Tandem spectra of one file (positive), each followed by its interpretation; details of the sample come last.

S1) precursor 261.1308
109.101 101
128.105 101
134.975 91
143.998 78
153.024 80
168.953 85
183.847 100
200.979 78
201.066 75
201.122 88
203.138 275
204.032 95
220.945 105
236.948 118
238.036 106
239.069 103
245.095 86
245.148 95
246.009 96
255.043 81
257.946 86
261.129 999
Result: Small ions: 109.101 C8H13+. Formula: undetermined. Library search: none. It comes off at 8.0 min.

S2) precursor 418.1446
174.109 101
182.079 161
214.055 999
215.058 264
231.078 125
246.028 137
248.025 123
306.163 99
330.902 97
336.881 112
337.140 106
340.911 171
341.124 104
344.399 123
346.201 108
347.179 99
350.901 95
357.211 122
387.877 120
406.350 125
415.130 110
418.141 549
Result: Ranked ion formulas (unconfirmed): C20H24N3O5S+ (55% of fragment height). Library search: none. It comes off at 8.7 min.

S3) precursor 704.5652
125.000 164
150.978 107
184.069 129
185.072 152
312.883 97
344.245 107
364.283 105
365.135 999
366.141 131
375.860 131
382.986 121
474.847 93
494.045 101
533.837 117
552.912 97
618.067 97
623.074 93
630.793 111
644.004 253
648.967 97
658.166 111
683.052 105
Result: Ranked ion formulas (unconfirmed): C39H79NO7P+ (46% of fragment height). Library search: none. It comes off at 9.3 min.

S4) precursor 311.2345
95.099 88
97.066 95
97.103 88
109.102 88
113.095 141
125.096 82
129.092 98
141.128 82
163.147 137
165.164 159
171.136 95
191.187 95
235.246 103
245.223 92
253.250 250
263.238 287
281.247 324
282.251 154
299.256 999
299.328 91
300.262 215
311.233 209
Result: Best ion formula, uncertain: C20H32NaO+. Another ion of the same compound would help confirm this. Much of the strong signal is not assigned to this ion. It comes off at 12.2 min.

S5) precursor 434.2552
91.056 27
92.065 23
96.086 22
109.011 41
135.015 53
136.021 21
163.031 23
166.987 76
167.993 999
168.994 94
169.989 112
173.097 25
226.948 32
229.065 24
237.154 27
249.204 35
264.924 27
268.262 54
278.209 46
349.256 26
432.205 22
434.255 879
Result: Best ion formula, uncertain: C25H40NOS2+. It comes off at 13.0 min.
Chance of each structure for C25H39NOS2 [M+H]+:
- CCCCCCCCCCCCCCCCCC(=O)Sc1nc2ccccc2s1 (in silico): 11%
- something else: 89%
Peaks:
- 109.011 = C6H5S+
- 167.993 = C7H6NS2+
- 268.262 = C17H34NO+
- 434.255 = C25H40NOS2+ precursor

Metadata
Sample origin: Streptococcus pneumoniae
MS platform: maXis
Sample metadata: material: biofilm extract
Title: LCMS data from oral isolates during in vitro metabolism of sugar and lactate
Tags: oral bacteria
Repository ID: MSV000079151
